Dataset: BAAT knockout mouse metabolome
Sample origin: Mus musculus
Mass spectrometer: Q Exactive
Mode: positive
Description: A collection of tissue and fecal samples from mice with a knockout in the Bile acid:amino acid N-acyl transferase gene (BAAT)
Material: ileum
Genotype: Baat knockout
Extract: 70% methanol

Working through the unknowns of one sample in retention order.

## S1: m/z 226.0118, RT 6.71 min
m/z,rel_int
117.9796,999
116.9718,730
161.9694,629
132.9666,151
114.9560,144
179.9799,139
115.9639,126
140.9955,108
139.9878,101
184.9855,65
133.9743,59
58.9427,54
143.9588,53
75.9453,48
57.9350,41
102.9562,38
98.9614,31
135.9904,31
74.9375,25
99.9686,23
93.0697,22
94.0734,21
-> Likely inorganic or metal-containing ion.

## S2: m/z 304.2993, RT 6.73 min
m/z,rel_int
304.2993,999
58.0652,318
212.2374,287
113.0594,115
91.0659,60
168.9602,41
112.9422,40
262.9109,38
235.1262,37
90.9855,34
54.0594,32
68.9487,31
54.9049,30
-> Ion formula C21H38N+; adduct and structure open. This scan alone may not settle the call.
Peak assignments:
  304.2993 precursor
  212.2374 C14H30N+ loss of C7H8
  58.0652 C3H8N+

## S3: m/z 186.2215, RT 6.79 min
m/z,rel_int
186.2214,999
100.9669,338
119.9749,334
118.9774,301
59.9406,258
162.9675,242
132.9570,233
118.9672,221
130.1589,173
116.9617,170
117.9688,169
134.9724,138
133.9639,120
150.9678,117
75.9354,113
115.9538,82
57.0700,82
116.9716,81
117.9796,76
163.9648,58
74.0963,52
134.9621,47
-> Ion formula C12H28N+; adduct and structure open. Much of the strong signal is not assigned to this ion.

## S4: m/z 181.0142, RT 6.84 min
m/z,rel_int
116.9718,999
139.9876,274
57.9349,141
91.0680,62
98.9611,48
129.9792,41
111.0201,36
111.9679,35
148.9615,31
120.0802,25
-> Likely inorganic or metal-containing ion.

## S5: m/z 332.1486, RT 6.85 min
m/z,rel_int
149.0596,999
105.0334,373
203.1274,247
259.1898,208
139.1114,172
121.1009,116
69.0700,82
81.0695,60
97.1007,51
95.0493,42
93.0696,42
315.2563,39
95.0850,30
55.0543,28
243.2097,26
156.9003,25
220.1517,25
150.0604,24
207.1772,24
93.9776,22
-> [M+NH4]+ of C18H18O5, probably Diethylene glycol dibenzoate, O=C(OCCOCCOC(=O)c1ccccc1)c1ccccc1.
Peak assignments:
  149.0596 C9H9O2+ (piece *CCOC(=O)c1ccccc1)
  139.1114 C9H15O+ loss of C9H7NO4
  121.1009 C9H13+
  105.0334 C7H5O+ benzoyl
  97.1007 C7H13+
  95.0493 C6H7O+
  93.0696 C7H9+
  81.0695 C6H9+
  69.0700 C5H9+
Chance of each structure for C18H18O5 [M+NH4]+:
  Diethylene glycol dibenzoate, O=C(OCCOCCOC(=O)c1ccccc1)c1ccccc1: 0.86
  1-(1-benzoyloxyethoxy)ethyl benzoate, CC(OC(=O)c1ccccc1)OC(C)OC(=O)c1ccccc1: 0.04
  not listed: 0.10

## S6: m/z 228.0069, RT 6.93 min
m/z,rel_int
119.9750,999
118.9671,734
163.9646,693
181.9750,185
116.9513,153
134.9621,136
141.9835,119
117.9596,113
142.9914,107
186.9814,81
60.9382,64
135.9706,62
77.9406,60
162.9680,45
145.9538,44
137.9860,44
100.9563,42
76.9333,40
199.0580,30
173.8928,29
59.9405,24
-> Likely inorganic or metal-containing ion.

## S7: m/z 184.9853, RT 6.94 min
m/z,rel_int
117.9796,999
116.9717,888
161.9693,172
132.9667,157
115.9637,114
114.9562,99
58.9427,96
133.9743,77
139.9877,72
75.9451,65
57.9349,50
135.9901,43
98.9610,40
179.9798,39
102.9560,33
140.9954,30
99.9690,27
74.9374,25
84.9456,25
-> Likely inorganic or metal-containing ion.

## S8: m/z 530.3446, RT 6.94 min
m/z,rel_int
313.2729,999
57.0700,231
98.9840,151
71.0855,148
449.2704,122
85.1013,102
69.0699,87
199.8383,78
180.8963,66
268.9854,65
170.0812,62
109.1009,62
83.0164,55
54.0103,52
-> Likely the lipid LPG 18:0 (C24H49O9P, [M+NH4]+).
Peak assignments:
  313.2729 C19H37O3+
  170.0812 C8H12NO3+
  109.1009 C8H13+
  98.9840 H4O4P+
  85.1013 C6H13+
  71.0855 C5H11+
  69.0699 C5H9+
  57.0700 C4H9+

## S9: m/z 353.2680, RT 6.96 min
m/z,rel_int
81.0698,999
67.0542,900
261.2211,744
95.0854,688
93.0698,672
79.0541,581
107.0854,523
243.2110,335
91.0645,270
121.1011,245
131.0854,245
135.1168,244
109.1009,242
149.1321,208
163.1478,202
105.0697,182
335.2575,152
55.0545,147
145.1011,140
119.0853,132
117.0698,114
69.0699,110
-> A weak lead: MG 18:3, C21H36O4, [M+H]+.
Peak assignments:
  335.2575 C21H35O3+ loss of H2O
  261.2211 C18H29O+ loss of C3H8O3
  243.2110 C18H27+ loss of C3H10O4
  163.1478 C12H19+ loss of C9H18O4
  149.1321 C11H17+
  145.1011 C11H13+
  135.1168 C10H15+
  131.0854 C10H11+
  121.1011 C9H13+
  119.0853 C9H11+
  117.0698 C9H9+
  109.1009 C8H13+
  107.0854 C8H11+
  105.0697 C8H9+
  95.0854 C7H11+
  93.0698 C7H9+
  81.0698 C6H9+
  79.0541 C6H7+
  69.0699 C5H9+
  67.0542 C5H7+
  55.0545 C4H7+

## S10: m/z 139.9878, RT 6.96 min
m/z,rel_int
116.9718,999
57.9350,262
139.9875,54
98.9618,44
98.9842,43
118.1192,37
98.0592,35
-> Likely inorganic or metal-containing ion.

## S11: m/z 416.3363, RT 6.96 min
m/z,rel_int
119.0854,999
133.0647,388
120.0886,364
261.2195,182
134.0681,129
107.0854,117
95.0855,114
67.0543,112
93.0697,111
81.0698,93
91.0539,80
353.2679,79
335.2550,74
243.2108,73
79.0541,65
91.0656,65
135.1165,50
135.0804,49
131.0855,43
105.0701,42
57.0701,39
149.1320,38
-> Ion formula probably C23H46NO5+. This ion alone may not settle the call.
Peak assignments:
  353.2679 C21H37O4+ loss of C2H9NO
  135.1165 C10H15+
  135.0804 C9H11O+
  133.0647 C9H9O+
  131.0855 C10H11+
  119.0854 C9H11+
  107.0854 C8H11+
  105.0701 C8H9+
  95.0855 C7H11+
  93.0697 C7H9+
  91.0539 C7H7+
  81.0698 C6H9+
  79.0541 C6H7+
  67.0543 C5H7+

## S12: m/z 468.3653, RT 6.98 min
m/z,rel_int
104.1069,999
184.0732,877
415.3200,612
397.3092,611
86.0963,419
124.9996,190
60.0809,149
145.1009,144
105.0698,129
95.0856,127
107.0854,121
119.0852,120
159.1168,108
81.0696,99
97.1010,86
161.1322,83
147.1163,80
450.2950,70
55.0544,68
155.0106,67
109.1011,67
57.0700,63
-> Fragments with one fitting formula: 161.1322 C12H17+, 159.1168 C12H15+, 147.1163 C11H15+, 145.1009 C11H13+, 119.0852 C9H11+, 109.1011 C8H13+, 107.0854 C8H11+, 105.0698 C8H9+, 104.1069 C5H14NO+, 97.1010 C7H13+, 95.0856 C7H11+, 86.0963 C5H12N+, 81.0696 C6H9+, 60.0809 C3H10N+, 57.0700 C4H9+, 55.0544 C4H7+. Commonly read as 104.1069 (choline), though other structures fit.

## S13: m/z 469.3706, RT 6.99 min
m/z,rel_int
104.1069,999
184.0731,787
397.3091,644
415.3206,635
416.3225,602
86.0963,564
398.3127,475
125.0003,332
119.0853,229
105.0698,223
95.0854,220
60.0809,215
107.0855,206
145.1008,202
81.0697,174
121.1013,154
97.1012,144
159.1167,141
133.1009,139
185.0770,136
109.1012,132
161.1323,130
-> Fragments with one fitting formula: 161.1323 C12H17+, 159.1167 C12H15+, 145.1008 C11H13+, 133.1009 C10H13+, 121.1013 C9H13+, 119.0853 C9H11+, 109.1012 C8H13+, 107.0855 C8H11+, 105.0698 C8H9+, 104.1069 C5H14NO+, 97.1012 C7H13+, 95.0854 C7H11+, 86.0963 C5H12N+, 81.0697 C6H9+, 60.0809 C3H10N+. Commonly read as 104.1069 (choline), though other structures fit.

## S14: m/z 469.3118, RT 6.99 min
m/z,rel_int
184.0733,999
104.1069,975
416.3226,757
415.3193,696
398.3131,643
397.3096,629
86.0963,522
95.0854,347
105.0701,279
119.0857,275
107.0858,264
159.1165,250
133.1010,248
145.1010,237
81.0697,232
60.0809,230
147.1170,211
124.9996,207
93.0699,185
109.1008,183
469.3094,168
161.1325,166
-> Ion formula C22H47NO7P+; adduct and structure open. What was isolated is the M+1 isotope of that ion.

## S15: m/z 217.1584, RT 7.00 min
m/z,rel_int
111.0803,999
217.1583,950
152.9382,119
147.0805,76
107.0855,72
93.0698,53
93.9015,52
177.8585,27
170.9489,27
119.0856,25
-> Ion C15H21O+, likely [M+H]+ of C15H20O; structure open.
Peak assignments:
  217.1583 precursor
  147.0805 C10H11O+ loss of C5H10
  111.0803 C7H11O+ loss of C8H10
  107.0855 C8H11+ loss of C7H10O
  93.0698 C7H9+ loss of C8H12O

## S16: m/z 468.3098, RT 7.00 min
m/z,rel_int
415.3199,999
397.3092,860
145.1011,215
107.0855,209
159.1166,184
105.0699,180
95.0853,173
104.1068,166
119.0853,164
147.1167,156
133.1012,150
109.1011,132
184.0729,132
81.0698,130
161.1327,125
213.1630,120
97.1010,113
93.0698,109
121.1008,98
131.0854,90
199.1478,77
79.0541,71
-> Ion formula C22H47NO7P+; adduct and structure open. Class: Glycerophospholipids.
Peak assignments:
  213.1630 C16H21+
  199.1478 C15H19+
  184.0729 C5H15NO4P+
  161.1327 C12H17+
  159.1166 C12H15+
  147.1167 C11H15+
  145.1011 C11H13+
  133.1012 C10H13+
  131.0854 C10H11+
  121.1008 C9H13+
  119.0853 C9H11+
  109.1011 C8H13+
  107.0855 C8H11+
  105.0699 C8H9+
  104.1068 C5H14NO+
  97.1010 C7H13+
  95.0853 C7H11+
  93.0698 C7H9+
  81.0698 C6H9+
  79.0541 C6H7+

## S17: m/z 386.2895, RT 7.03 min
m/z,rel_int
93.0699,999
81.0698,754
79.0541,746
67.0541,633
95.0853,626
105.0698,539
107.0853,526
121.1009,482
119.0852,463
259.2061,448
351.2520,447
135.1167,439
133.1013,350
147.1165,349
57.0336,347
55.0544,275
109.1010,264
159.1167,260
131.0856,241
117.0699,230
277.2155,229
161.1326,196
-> A weak lead: MG 18:3;O, C21H36O5, [M+NH4]+.
Peak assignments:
  351.2520 C21H35O4+ loss of H2O + NH3
  277.2155 C18H29O2+ loss of C3H11NO3
  259.2061 C18H27O+ loss of C3H13NO4
  161.1326 C12H17+
  159.1167 C12H15+
  147.1165 C11H15+
  135.1167 C10H15+
  133.1013 C10H13+
  131.0856 C10H11+
  121.1009 C9H13+
  119.0852 C9H11+
  117.0699 C9H9+
  109.1010 C8H13+
  107.0853 C8H11+
  105.0698 C8H9+
  95.0853 C7H11+
  93.0699 C7H9+
  81.0698 C6H9+
  79.0541 C6H7+
  67.0541 C5H7+
  57.0336 C3H5O+
  55.0544 C4H7+

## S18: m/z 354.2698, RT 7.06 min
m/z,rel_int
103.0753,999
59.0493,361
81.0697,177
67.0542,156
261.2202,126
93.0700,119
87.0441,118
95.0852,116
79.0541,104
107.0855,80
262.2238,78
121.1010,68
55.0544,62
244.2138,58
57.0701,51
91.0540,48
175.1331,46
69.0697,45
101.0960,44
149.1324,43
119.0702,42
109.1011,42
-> Fragments with one fitting formula: 121.1010 C9H13+, 107.0855 C8H11+, 103.0753 C5H11O2+, 95.0852 C7H11+, 93.0700 C7H9+, 87.0441 C4H7O2+, 81.0697 C6H9+, 79.0541 C6H7+, 67.0542 C5H7+, 59.0493 C3H7O+, 57.0701 C4H9+, 55.0544 C4H7+.

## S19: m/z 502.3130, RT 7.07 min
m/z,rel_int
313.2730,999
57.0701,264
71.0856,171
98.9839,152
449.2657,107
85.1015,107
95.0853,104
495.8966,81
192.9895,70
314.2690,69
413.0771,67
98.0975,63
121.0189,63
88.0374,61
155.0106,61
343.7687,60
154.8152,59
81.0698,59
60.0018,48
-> Likely the lipid LPG 16:0 (C22H45O9P, [M+NH4]+).
Peak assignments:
  449.2657 C22H42O7P+ loss of 2 H2O + NH3
  314.2690 C18H36NO3+ loss of C4H13O6P
  313.2730 C19H37O3+ loss of C3H12NO6P
  192.9895 C5H6O6P+
  155.0106 C3H8O5P+
  98.9839 H4O4P+
  95.0853 C7H11+
  85.1015 C6H13+
  81.0698 C6H9+
  71.0856 C5H11+
  57.0701 C4H9+

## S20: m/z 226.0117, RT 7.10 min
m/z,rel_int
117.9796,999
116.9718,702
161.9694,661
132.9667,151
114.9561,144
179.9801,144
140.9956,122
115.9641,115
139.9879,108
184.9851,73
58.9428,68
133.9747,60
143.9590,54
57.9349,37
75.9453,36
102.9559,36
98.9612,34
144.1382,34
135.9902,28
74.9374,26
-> Likely inorganic or metal-containing ion.

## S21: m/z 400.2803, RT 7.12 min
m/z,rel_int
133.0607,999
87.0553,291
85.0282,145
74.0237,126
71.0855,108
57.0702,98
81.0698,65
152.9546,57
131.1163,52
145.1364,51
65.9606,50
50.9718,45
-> [M+H]+ of C20H37N3O5; a weak lead is CCCCCCCCCCCCCC(=O)NCC(=O)NC(CC(N)=O)C(=O)O or something close to it.
Peak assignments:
  133.0607 C4H9N2O3+
  87.0553 C3H7N2O+
  85.0282 C4H5O2+
  81.0698 C6H9+
  74.0237 C2H4NO2+
  71.0855 C5H11+
  57.0702 C4H9+
Chance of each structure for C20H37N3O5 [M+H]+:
  CCCCCCCCCCCCCC(=O)NCC(=O)NC(CC(N)=O)C(=O)O: 0.66
  not listed: 0.34

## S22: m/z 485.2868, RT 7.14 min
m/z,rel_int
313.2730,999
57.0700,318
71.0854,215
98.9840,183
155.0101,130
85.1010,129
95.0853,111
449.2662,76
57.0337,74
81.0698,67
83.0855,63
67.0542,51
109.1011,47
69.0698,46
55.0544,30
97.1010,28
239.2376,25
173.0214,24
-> A weak lead: LPG 16:0, C22H45O9P, [M+H]+.
Peak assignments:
  449.2662 C22H42O7P+ loss of 2 H2O
  313.2730 C19H37O3+ loss of C3H9O6P
  155.0101 C3H8O5P+
  109.1011 C8H13+
  98.9840 H4O4P+
  95.0853 C7H11+
  85.1010 C6H13+
  83.0855 C6H11+
  81.0698 C6H9+
  71.0854 C5H11+
  69.0698 C5H9+
  67.0542 C5H7+
  57.0700 C4H9+
  57.0337 C3H5O+
